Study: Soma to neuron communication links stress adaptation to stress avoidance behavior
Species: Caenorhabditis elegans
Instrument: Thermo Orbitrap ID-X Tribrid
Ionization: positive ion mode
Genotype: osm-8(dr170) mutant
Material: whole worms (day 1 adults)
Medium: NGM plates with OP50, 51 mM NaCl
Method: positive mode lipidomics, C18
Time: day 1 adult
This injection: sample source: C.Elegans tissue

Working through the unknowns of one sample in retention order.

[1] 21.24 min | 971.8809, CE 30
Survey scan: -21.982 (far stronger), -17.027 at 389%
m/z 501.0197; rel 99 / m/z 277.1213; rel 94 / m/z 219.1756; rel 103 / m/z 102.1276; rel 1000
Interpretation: The ion is C62H116NO6+. The selected precursor is its M+1 isotope peak.

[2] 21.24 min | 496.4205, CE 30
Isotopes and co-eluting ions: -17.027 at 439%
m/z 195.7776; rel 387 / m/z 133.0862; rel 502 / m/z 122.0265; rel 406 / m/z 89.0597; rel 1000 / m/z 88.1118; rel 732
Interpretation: The ion is C26H58NO7+. This scan alone may not settle the call.

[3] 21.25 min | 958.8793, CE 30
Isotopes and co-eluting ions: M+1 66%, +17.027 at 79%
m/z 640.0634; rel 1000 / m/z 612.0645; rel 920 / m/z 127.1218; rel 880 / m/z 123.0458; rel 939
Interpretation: Tentative composition C61H116NO6+. Some main peaks are unassigned, so the spectrum may be mixed.

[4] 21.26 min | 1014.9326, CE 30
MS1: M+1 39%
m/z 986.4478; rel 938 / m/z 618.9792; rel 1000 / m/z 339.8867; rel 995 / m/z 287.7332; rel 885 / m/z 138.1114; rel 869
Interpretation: Tentative composition C65H122NO6+. The selected precursor is its M+2 isotope peak.

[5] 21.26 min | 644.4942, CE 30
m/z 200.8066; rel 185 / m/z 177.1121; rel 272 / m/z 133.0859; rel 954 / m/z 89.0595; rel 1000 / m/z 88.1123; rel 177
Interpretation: Low-mass fragments fit 133.0859 C6H13O3+, 89.0595 C4H9O2+, 88.1123 C5H14N+. Commonly read as 133.0859 (polyethylene glycol unit), 89.0595 (polyethylene glycol unit), though other structures fit.

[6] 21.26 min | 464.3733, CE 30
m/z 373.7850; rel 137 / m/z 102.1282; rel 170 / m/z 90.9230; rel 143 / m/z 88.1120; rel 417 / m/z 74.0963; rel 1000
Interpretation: Low-mass fragments fit 88.1120 C5H14N+, 74.0963 C4H12N+. The spectrum may be mixed.

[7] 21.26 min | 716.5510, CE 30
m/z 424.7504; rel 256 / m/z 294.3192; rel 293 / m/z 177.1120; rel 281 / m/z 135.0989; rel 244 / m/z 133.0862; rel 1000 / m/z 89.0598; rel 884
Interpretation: Assigned ions: 133.0862 C6H13O3+, 89.0598 C4H9O2+. Tentatively CCCCCCCCCCCCCCOCCOCCOCCOCCOCCOCCOCCOCCOCCOCCOCCO or a related isomer (C36H74O12, [M+NH4]+). Likely class: Organooxygen compounds.
Chance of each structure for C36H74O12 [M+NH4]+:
  51% CCCCCCCCCCCCCCOCCOCCOCCOCCOCCOCCOCCOCCOCCOCCOCCO
  49% not listed

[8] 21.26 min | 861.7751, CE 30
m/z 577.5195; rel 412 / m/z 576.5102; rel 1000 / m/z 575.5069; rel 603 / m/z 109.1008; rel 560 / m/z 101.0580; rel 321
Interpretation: Tentative composition C54H102NO6+.

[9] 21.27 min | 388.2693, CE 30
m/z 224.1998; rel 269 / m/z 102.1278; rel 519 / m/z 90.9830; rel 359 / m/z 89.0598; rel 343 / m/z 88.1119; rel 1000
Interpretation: Tentative composition C20H38NO6+. This scan alone may not settle the call.

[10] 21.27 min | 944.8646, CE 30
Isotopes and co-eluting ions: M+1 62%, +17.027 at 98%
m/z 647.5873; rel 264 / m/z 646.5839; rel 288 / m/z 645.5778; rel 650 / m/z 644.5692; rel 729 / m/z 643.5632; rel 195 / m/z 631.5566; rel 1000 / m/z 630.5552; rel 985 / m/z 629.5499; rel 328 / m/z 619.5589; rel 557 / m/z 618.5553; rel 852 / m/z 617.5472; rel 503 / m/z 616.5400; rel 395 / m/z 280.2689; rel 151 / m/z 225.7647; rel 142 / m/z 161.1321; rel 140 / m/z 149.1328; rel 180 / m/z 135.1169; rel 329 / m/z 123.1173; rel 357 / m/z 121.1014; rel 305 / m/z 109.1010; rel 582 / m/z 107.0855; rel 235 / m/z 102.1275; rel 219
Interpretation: Fragment formulas: 135.1169 C10H15+, 123.1173 C9H15+, 109.1010 C8H13+. The ion is C60H114NO6+.

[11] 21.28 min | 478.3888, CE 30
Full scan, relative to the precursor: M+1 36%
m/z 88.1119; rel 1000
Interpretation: The ion is C29H52NO4+. This scan alone may not settle the call.

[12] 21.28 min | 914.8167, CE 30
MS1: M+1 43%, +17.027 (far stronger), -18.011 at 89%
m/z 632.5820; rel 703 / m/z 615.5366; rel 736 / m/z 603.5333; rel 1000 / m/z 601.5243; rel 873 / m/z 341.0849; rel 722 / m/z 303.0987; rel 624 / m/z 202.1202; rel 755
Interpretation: Assigned ions: 632.5820 C37H78NO6+, 603.5333 C39H71O4+. The ion is C58H108NO6+.

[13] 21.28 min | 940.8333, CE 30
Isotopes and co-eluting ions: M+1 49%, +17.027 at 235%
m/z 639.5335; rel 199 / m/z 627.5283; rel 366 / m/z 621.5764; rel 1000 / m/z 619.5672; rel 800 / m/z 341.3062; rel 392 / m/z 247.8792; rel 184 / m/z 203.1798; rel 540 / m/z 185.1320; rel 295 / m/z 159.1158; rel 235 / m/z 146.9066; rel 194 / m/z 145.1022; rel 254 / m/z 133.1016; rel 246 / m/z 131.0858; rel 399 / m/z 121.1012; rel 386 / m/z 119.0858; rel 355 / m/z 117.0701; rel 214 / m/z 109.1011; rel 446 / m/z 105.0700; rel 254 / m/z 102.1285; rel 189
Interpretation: Peaks explained: 203.1798 C15H23+, 131.0858 C10H11+, 109.1011 C8H13+. The ion is C60H110NO6+.

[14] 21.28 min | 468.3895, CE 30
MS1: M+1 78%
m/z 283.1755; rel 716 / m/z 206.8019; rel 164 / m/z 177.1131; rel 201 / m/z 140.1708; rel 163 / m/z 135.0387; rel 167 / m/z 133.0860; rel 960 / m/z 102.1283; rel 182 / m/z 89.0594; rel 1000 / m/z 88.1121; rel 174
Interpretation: Low-mass fragments fit 133.0860 C6H13O3+, 89.0594 C4H9O2+, 88.1121 C5H14N+. Commonly read as 133.0860 (polyethylene glycol unit), 89.0594 (polyethylene glycol unit), though other structures fit.

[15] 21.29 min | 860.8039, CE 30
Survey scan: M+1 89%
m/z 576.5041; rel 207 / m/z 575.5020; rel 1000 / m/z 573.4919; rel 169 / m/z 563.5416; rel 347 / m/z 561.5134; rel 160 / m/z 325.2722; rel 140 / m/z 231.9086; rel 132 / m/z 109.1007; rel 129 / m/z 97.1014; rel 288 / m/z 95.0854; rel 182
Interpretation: Ion C55H106NO5+, likely [M+NH4]+ of C55H102O5; structure open. This scan alone may not settle the call.

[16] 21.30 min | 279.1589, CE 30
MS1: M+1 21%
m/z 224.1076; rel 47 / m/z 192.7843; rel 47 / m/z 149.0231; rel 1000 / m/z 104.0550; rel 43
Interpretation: Ion C16H23O4+, likely [M+H]+ of C16H22O4; structure open.
Chance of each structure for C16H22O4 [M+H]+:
  26% Diisobutyl phthalate, CC(C)COC(=O)c1ccccc1C(=O)OCC(C)C
  7% Octyl hydrogen phthalate, CCCCCCCCOC(=O)c1ccccc1C(=O)O
  7% Dibutyl phthalate, CCCCOC(=O)c1ccccc1C(=O)OCCCC
  5% MEHP, CCCCC(CC)COC(=O)c1ccccc1C(=O)O
  55% not listed

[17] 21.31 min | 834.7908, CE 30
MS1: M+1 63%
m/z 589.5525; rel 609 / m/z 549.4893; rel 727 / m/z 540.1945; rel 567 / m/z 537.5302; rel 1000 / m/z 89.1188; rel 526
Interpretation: Tentative composition C53H104NO5+. This scan alone may not settle the call.

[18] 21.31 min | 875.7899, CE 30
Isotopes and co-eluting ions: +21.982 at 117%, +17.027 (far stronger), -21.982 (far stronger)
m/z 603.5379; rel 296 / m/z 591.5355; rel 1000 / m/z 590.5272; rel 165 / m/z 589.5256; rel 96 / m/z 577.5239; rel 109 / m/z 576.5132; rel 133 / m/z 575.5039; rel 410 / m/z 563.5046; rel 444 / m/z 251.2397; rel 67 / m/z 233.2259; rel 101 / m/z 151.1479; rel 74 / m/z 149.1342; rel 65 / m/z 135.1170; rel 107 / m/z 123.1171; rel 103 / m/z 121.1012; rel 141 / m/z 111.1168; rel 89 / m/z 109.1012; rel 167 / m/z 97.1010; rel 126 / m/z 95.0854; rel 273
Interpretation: The ion is C55H104NO6+. The selected precursor is its M+1 isotope peak.

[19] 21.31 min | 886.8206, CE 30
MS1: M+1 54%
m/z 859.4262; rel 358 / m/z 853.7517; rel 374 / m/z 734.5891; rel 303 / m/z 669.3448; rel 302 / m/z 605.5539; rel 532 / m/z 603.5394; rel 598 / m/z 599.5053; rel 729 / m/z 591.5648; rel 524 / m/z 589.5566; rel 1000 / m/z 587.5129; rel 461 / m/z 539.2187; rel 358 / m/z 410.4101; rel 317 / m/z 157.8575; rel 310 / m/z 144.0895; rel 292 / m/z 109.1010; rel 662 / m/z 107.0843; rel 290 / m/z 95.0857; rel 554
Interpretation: The ion is C57H108NO5+. Another ion of the same compound would help confirm this. Some main peaks are unassigned, so the spectrum may be mixed.

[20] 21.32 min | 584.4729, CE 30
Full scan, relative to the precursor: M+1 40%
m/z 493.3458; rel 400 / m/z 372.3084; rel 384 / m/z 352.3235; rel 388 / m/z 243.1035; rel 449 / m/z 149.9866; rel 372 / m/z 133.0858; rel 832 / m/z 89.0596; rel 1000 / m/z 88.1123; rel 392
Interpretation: Tentative composition C30H66NO9+.

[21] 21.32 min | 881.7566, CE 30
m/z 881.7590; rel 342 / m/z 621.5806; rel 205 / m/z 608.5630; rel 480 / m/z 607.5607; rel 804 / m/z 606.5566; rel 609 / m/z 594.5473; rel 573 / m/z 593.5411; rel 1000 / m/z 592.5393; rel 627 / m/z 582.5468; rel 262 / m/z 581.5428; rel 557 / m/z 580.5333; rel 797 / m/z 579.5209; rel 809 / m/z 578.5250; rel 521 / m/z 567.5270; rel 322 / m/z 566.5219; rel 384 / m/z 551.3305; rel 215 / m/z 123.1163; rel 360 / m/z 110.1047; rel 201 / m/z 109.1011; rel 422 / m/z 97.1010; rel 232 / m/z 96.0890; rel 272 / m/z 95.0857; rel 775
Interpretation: The ion is C55H102NaO6+. Another ion of the same compound would help confirm this. The spectrum may be mixed.

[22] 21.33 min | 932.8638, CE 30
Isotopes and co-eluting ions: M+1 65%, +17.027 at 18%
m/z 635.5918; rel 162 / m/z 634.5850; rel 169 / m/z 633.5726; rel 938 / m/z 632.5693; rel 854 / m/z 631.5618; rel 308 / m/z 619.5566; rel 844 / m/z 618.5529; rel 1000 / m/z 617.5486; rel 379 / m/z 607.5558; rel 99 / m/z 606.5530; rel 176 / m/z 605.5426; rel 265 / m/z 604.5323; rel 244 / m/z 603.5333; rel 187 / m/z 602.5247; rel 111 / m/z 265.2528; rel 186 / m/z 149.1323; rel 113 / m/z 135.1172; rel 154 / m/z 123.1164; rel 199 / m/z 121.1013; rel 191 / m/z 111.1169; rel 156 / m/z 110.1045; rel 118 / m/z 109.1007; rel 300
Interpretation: Fragments: 617.5486 C40H73O4+, 123.1164 C9H15+, 121.1013 C9H13+, 109.1007 C8H13+. The ion is C59H114NO6+.
